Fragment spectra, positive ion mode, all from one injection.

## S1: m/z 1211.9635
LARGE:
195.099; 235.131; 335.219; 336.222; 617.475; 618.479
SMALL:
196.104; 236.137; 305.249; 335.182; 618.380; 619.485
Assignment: Best ion formula, uncertain: C72H132NaO12+. This ion alone may not settle the call. Some main peaks are unassigned, so the spectrum may be mixed. It comes off at 6.3 min.

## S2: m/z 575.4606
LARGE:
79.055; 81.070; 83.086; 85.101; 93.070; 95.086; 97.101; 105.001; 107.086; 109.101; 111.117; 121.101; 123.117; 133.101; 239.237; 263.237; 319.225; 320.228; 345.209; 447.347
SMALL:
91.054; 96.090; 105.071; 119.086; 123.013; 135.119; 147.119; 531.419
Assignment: Small ions: 133.101 C10H13+, 123.117 C9H15+, 121.101 C9H13+, 119.086 C9H11+, 111.117 C8H15+, 109.101 C8H13+, 107.086 C8H11+, 97.101 C7H13+, 95.086 C7H11+, 93.070 C7H9+, 91.054 C7H7+, 85.101 C6H13+, 83.086 C6H11+, 81.070 C6H9+, 79.055 C6H7+. No formula scored well. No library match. It comes off at 6.6 min.

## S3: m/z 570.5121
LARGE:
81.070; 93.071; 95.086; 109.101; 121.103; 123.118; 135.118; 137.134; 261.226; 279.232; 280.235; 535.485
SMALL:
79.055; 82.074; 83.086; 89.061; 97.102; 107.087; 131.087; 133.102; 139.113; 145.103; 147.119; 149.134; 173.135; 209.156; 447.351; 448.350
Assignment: Small ions: 109.101 C8H13+, 97.102 C7H13+, 95.086 C7H11+, 93.071 C7H9+, 81.070 C6H9+. Tentative formulas, best first: C34H68NO5+ (49% of fragment height). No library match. It comes off at 6.6 min.

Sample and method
Organism: Zea mays
MS platform: Q-Exactive
Preparation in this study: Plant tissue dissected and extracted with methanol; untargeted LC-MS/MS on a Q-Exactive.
Material: corn plant tissue
Extract: methanol
Treatment: untreated control
Study: Corn-Bacillus Interaction V
Keywords: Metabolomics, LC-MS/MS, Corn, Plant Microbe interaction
